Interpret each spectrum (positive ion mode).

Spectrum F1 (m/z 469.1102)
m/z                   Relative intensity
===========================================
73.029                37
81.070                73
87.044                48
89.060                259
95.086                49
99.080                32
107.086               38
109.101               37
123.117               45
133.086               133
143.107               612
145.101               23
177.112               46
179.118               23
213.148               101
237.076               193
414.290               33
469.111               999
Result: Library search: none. Candidate ion formulas, none certain: C22H22NaO10+ (score 0.18, explains 94%); C24H21O10+ (score 0.13, explains 94%). Small ions: 143.107 C8H15O2+, 123.117 C9H15+, 109.101 C8H13+, 107.086 C8H11+, 95.086 C7H11+, 89.060 C4H9O2+, 87.044 C4H7O2+, 81.070 C6H9+, 73.029 C3H5O2+. Often a marker: 89.060 (polyethylene glycol unit); isomers are possible. RT = 270 s

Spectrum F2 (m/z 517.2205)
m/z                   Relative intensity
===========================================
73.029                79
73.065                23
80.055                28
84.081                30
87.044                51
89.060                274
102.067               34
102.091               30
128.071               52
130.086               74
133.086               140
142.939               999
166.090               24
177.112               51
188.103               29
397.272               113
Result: Ion formula probably C26H38NaO7S+. This ion alone may not settle the call. Some main peaks are unassigned, so the spectrum may be mixed. RT = 270 s

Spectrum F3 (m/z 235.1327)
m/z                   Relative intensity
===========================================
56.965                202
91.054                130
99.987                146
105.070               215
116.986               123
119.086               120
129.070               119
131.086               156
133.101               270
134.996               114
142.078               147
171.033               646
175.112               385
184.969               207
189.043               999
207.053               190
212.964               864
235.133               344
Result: C14H19O3+; most likely C14H18O3 as [M+H]+. No structure assigned. Some main peaks are unassigned, so the spectrum may be mixed. RT = 270 s

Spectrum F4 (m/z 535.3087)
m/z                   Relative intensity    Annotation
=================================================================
58.042                9
73.029                42                    C3H5O2+
73.065                13                    C4H9O+
80.055                19
87.044                26                    C4H7O2+
89.060                130                   C4H9O2+
102.068               19
124.081               16
133.086               69
137.063               11
144.077               7
146.094               10
166.090               9
177.112               29                    C8H17O4+
188.103               9
210.116               7
419.225               19                    C18H36NaO9+
535.309               999                   precursor
Result: Tentatively CCCCCC(=O)OCCOCCOCCOCCOCCOCCOCCOCCOCCO (C24H48O11, [M+Na]+). This ion alone may not settle the call. Estimated probability 0.52. RT = 271 s

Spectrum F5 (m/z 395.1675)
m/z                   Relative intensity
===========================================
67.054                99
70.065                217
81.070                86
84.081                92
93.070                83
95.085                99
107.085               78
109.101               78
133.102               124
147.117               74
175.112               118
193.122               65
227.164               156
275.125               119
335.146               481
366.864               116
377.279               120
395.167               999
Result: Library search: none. Formula: undetermined. Mass differences fit C2H4O2 to 335.146. Small ions: 147.117 C11H15+, 109.101 C8H13+, 107.085 C8H11+, 95.085 C7H11+, 93.070 C7H9+, 84.081 C5H10N+, 81.070 C6H9+, 70.065 C4H8N+, 67.054 C5H7+. Often a marker: 84.081 (lysine or pipecolate immonium), 70.065 (proline immonium); isomers are possible. RT = 273 s

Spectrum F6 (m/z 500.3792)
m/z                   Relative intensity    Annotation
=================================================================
57.034                64                    C3H5O+
59.050                999                   C3H7O+
89.060                23
115.075               35
117.091               400                   C6H13O2+
175.133               149                   C9H19O3+
233.175               46                    C12H25O4+
447.347               21
Result: [M+NH4]+ of C24H50O9, probably PPG (8), CC(O)COC(C)COC(C)COC(C)COC(C)COC(C)COC(C)COC(C)CO. Class: Organooxygen compounds. Estimated probability 0.72. RT = 274 s.
Structure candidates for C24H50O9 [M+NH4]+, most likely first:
- PPG (8), CC(O)COC(C)COC(C)COC(C)COC(C)COC(C)COC(C)COC(C)CO, p=0.72
- CC(O)COC(C)COC(C)COC(C)COCC(C)OCC(C)OCC(C)OCC(C)O, p=0.06
- not listed, p=0.22

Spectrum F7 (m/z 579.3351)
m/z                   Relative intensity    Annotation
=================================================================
58.042                22
73.029                104                   C3H5O2+
73.065                33                    C4H9O+
80.055                54
87.044                63                    C4H7O2+
89.060                329                   C4H9O2+
102.068               53
117.091               15                    C6H13O2+
124.081               29
133.086               164
137.063               14
166.090               20
177.112               64                    C8H17O4+
188.103               17
210.117               14
221.138               21                    C10H21O5+
463.252               15                    C20H40NaO10+
579.336               999                   precursor
Result: Tentatively CCCCCC(=O)OCCOCCOCCOCCOCCOCCOCCOCCOCCOCCO (C26H52O12, [M+Na]+). This ion alone may not settle the call. Estimated probability 0.70. RT = 274 s

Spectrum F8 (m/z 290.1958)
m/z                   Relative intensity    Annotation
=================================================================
67.055                37
69.070                37
71.049                668                   C4H7O+
81.070                75                    C6H9+
83.086                95                    C6H11+
93.070                122                   C7H9+
95.086                576                   C7H11+
97.065                50                    C6H9O+
102.091               26
107.086               178                   C8H11+
109.101               89                    C8H13+
135.117               556                   C10H15+
136.120               28
153.127               999                   C10H17O+
154.131               51
202.108               32
213.149               246                   C12H21O3+ (C2H7NO2 lost)
228.232               38
Result: C14H28NO5+; most likely C14H24O5 as [M+NH4]+. No structure assigned. Estimated probability 0.83. RT = 275 s

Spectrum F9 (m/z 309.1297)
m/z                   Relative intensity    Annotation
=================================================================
69.070                13                    C5H9+
79.054                78                    C6H7+
80.050                15
81.070                19                    C6H9+
84.960                17
95.086                12                    C7H11+
107.086               153                   C8H11+
109.101               11                    C8H13+
123.117               12                    C9H15+
249.110               235                   C12H18NaO4+ (C2H4O2 lost)
249.148               12
250.113               11
258.937               19
268.921               25
274.097               13
286.932               123
304.943               11
309.130               999                   precursor
Result: Ion formula probably C14H22NaO6+. Estimated probability 0.56. RT = 276 s

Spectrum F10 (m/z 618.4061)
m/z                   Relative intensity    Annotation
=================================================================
71.086                29
73.029                27
87.044                37
89.060                262                   C4H9O2+ from *CCOCCO
133.086               151
143.107               999                   C8H15O2+ from *CCOC(=O)CCCCC
144.110               38
177.112               41                    C8H17O4+ from *CCOCCOCCOCCO
Result: [M+NH4]+ of C28H56O13, probably CCCCCC(=O)OCCOCCOCCOCCOCCOCCOCCOCCOCCOCCOCCO. Estimated probability 0.72. RT = 276 s.
Structure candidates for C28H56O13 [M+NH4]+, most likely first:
- CCCCCC(=O)OCCOCCOCCOCCOCCOCCOCCOCCOCCOCCOCCO, p=0.72
- CCC(C)(C)C(=O)OCCOCCOCCOCCOCCOCCOCCOCCOCCOCCOCCO, p=0.03
- not listed, p=0.25

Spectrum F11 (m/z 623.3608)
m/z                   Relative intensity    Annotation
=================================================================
73.029                64                    C3H5O2+
73.065                38                    C4H9O+
80.055                29
87.044                59                    C4H7O2+
89.060                329                   C4H9O2+
102.068               37
133.086               149
163.028               26
174.072               20
177.112               64                    C8H17O4+
188.104               28
196.085               19
207.055               29
210.116               22
233.070               19
301.154               24
616.168               23
623.362               999                   precursor
Result: Tentatively CCCCCC(=O)OCCOCCOCCOCCOCCOCCOCCOCCOCCOCCOCCO (C28H56O13, [M+Na]+). This ion alone may not settle the call. Estimated probability 0.67. RT = 277 s

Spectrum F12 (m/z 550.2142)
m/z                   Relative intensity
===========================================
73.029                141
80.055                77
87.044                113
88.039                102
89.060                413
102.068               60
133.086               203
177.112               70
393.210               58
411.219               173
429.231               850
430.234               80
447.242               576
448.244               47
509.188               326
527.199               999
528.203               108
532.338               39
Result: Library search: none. Formula: undetermined. Small ions: 89.060 C4H9O2+, 88.039 C3H6NO2+, 87.044 C4H7O2+, 73.029 C3H5O2+. Often a marker: 89.060 (polyethylene glycol unit); isomers are possible. RT = 277 s

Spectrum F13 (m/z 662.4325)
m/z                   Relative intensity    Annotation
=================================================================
71.086                33
73.029                20
87.044                40                    C4H7O2+
89.060                258                   C4H9O2+ from *CCOCCO
133.086               146
143.107               999                   C8H15O2+ from *CCOC(=O)CCCCC
144.110               30
177.112               42                    C8H17O4+ from *CCOCCOCCOCCO
Result: [M+NH4]+ of C30H60O14, probably CCCCCC(=O)OCCOCCOCCOCCOCCOCCOCCOCCOCCOCCOCCOCCO. Estimated probability 0.74. RT = 279 s.
Structure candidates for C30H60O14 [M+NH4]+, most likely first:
- CCCCCC(=O)OCCOCCOCCOCCOCCOCCOCCOCCOCCOCCOCCOCCO, p=0.74
- not listed, p=0.26

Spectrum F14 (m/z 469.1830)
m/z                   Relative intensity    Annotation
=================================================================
81.070                39                    C6H9+
87.044                16                    C4H7O2+
89.060                104                   C4H9O2+
95.086                31                    C7H11+
99.044                51                    C5H7O2+
107.086               23                    C8H11+
133.065               274                   C9H9O+
133.086               37
141.128               33                    C9H17O+
151.076               22                    C9H11O2+
169.123               26                    C10H17O2+
198.965               43
213.149               56                    C12H21O3+
301.104               15                    C15H18NaO5+
313.033               34                    C14H10NaO7+
319.115               112                   C15H20NaO6+
357.025               15
469.186               999                   precursor
Result: Ion formula probably C24H30NaO8+. Estimated probability 0.82. RT = 280 s

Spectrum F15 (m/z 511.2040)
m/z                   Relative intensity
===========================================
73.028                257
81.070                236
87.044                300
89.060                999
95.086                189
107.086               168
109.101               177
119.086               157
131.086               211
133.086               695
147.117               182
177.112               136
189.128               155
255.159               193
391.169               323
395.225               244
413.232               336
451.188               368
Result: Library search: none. Formula: undetermined. Small ions: 147.117 C11H15+, 131.086 C10H11+, 119.086 C9H11+, 109.101 C8H13+, 107.086 C8H11+, 95.086 C7H11+, 89.060 C4H9O2+, 87.044 C4H7O2+, 81.070 C6H9+, 73.028 C3H5O2+. Often a marker: 89.060 (polyethylene glycol unit); isomers are possible. RT = 280 s

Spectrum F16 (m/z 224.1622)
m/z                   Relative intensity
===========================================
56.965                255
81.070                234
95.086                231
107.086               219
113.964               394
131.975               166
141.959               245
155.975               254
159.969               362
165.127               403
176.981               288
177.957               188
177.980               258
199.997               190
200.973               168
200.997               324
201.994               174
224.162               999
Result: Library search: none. Formula: undetermined. RT = 281 s

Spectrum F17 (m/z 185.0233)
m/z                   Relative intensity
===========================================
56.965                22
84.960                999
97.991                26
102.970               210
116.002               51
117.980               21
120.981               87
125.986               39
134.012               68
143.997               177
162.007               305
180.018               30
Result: Likely calcium adduct ion: CaC5H9N2O3+. Estimated probability 0.93. RT = 281 s

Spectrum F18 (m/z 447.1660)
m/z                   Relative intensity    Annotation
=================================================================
57.070                23
81.070                23
89.060                39
93.070                24
119.086               44                    C9H11+
131.086               50                    C10H11+
133.065               62                    C9H9O+
137.057               999                   C6H10NaO2+
138.061               24
149.096               55                    C10H13O+
155.068               97                    C6H12NaO3+
202.962               113                   C4H4NaO6S+
209.118               22
220.972               36
237.073               193
335.041               26
383.120               61
401.131               98
Result: C18H32NaO9S+; most likely C18H32O9S as [M+Na]+. No structure assigned. This ion alone may not settle the call. Estimated probability 0.87. RT = 282 s

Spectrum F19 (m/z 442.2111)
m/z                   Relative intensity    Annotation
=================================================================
69.070                230                   C5H9+
71.086                54                    C5H11+
73.065                104                   C4H9O+
79.054                42                    C6H7+
81.070                52                    C6H9+
89.060                52                    C4H9O2+
93.070                50                    C7H9+
95.086                50                    C7H11+
97.065                149                   C6H9O+
107.086               45                    C8H11+
115.075               999                   C6H11O2+
119.086               58                    C9H11+
161.133               43                    C12H17+
198.991               61                    C4H7O7S+
321.167               62
381.188               86
382.192               42
442.210               88                    precursor
Result: C18H36NO9S+; most likely C18H32O9S as [M+NH4]+. No structure assigned. Estimated probability 0.89. RT = 282 s

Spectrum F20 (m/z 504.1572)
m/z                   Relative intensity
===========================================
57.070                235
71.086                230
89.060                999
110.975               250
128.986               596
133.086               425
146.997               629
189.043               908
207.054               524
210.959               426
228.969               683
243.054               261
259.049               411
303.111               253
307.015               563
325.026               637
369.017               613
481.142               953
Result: Likely calcium adduct ion: CaC18H32N4O8S+. Estimated probability 0.55. RT = 282 s

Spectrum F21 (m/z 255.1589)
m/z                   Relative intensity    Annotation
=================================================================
57.070                81                    C4H9+
84.960                60
95.085                49                    C7H11+
109.101               175                   C8H13+
125.096               45                    C8H13O+
137.096               60                    C9H13O+
139.075               118                   C8H11O2+
149.133               109                   C11H17+
151.148               113                   C11H19+
158.928               38
167.143               81                    C11H19O+ (C3H4O3 lost)
176.938               50
195.138               999                   C12H19O2+ (C2H4O2 lost)
196.141               67
204.933               56
232.928               145
250.939               74
255.159               90                    precursor
Result: C14H23O4+; most likely C14H22O4 as [M+H]+. No structure assigned. Estimated probability 0.89. RT = 283 s

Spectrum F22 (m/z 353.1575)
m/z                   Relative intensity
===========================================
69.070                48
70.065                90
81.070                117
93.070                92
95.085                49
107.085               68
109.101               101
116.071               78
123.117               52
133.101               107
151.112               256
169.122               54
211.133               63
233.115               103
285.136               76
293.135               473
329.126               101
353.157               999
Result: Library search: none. Formula: undetermined. Mass differences fit C2H4O2 to 293.135. Small ions: 123.117 C9H15+, 116.071 C5H10NO2+, 109.101 C8H13+, 107.085 C8H11+, 95.085 C7H11+, 93.070 C7H9+, 81.070 C6H9+, 70.065 C4H8N+, 69.070 C5H9+. Often a marker: 70.065 (proline immonium); isomers are possible. RT = 283 s

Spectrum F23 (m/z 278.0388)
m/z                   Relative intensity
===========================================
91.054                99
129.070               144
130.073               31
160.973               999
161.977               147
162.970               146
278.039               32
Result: Reads as inorganic or metal-containing ion. Estimated probability 0.80. RT = 284 s

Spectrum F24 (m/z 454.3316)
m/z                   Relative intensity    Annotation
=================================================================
81.070                31                    C6H9+
85.065                77                    C5H9O+
89.060                29
93.070                26                    C7H9+
95.085                45                    C7H11+
100.076               62                    C5H10NO+
105.070               27                    C8H9+
109.101               27                    C8H13+
119.085               34                    C9H11+
128.071               341                   C6H10NO2+
133.101               38
140.107               27                    C8H14NO+
155.143               170                   C10H19O+
161.133               63                    C12H17+
297.219               33
335.183               32
395.206               69
454.332               999                   precursor
Result: Ion formula probably C29H44NO3+. Estimated probability 0.82. RT = 285 s

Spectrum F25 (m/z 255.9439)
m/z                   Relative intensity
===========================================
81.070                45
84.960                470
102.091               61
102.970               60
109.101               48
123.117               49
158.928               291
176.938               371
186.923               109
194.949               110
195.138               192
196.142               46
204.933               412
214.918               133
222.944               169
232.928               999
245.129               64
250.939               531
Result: Reads as inorganic or metal-containing ion. Estimated probability 0.80. RT = 285 s

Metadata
Source: Homo sapiens
Instrument: Q Exactive
Study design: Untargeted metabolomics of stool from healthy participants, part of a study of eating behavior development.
Material: stool
Extract: ethanol-water (9:1)
Method: C18 RP-UHPLC, Q Exactive, positive mode
Clinical group: healthy
Data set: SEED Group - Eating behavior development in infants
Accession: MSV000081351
